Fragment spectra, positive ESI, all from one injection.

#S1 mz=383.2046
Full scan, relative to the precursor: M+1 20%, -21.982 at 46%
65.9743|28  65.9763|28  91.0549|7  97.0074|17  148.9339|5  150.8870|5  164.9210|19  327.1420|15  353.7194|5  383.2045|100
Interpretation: The ion is C18H32NaO7+. A better scan would help confirm this. It comes off at 231 s. CE 27.5.

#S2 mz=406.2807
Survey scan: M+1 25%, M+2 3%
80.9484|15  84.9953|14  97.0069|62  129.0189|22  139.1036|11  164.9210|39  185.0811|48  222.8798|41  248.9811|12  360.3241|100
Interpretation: Best ion formula, uncertain: C20H40NO7+. A better scan would help confirm this. Some main peaks are unassigned, so the spectrum may be mixed. It comes off at 231 s. CE 27.5.

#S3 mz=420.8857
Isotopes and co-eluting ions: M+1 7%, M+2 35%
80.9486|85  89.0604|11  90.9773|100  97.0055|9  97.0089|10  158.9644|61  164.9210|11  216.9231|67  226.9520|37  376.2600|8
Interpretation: Likely inorganic or metal-containing ion. Confidence 0.80. It comes off at 232 s. CE 27.5.

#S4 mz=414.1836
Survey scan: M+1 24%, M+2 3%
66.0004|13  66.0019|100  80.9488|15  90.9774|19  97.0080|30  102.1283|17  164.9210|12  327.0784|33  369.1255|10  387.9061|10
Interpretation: By mass alone: 102.1283 C6H16N+. No formula scored well. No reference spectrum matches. It comes off at 233 s. CE 27.5.

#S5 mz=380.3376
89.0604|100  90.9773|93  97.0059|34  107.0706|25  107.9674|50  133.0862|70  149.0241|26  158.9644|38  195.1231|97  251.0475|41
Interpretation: Tentatively 3,6,9,12-Tetraoxatetracosan-1-ol, CCCCCCCCCCCCOCCOCCOCCOCCO or a related isomer (C20H42O5, [M+NH4]+). The spectrum may be mixed. It comes off at 231 s. CE 27.5.

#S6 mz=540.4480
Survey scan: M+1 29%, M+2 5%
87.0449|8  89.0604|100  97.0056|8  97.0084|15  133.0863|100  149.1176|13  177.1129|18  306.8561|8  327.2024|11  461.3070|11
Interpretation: Tentatively CCCCCCCCCCCCCCOCCOCCOCCOCCOCCOCCOCCO or a related isomer (C28H58O8, [M+NH4]+). Likely class: Organooxygen compounds. Confidence 0.55. It comes off at 231 s. CE 27.5.
Possible structures for C28H58O8 [M+NH4]+ (probability): CCCCCCCCCCCCCCOCCOCCOCCOCCOCCOCCOCCO 0.55; something else 0.45
Annotated peaks: 87.0449 C4H7O2+; 149.1176 C7H17O3+; 327.2024 C14H31O8+

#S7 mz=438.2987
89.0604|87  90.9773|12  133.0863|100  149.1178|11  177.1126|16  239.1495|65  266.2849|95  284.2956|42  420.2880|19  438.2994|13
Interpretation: A weak lead: LPE O-16:1, C21H44NO6P, [M+H]+. Confidence 0.51. The spectrum may be mixed. It comes off at 234 s. CE 27.5.
Annotated peaks: 149.1178 C7H17O3+; 266.2849 C18H36N+; 284.2956 C18H38NO+; 420.2880 C21H43NO5P+ (loss of H2O); 438.2994 precursor

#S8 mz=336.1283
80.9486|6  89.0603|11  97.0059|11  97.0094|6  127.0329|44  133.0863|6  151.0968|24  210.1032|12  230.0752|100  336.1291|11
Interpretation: Best ion formula, uncertain: C18H18N5S+. Confidence 0.69. The spectrum may be mixed. It comes off at 230 s. CE 27.5.
Possible structures for C18H17N5S [M+H]+ (probability): Cc1nc(N=NC(=NNc2ccccc2)c2ccccc2)sc1C 0.21; 2-(3,5-diphenyl-1H-tetrazol-2-yl)-4,5-dimethyl-1,3-thiazole, Cc1nc(N2NC(c3ccccc3)=NN2c2ccccc2)sc1C 0.17; something else 0.62
Annotated peaks: 127.0329 C5H7N2S+; 210.1032 C13H12N3+; 230.0752 C12H12N3S+; 336.1291 precursor

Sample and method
Sample origin: Homo sapiens
Acquired on: Thermo Q Exactive Orbitrap
Preparation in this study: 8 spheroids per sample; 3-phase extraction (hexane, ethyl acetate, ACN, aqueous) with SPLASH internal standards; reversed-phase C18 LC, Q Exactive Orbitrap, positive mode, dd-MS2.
Time: day 19
Strain: TERT-hWA
Extract: ACN phase
Treatment: adipogenic differentiation cocktail
Material: Adipocyte spheroids
Method: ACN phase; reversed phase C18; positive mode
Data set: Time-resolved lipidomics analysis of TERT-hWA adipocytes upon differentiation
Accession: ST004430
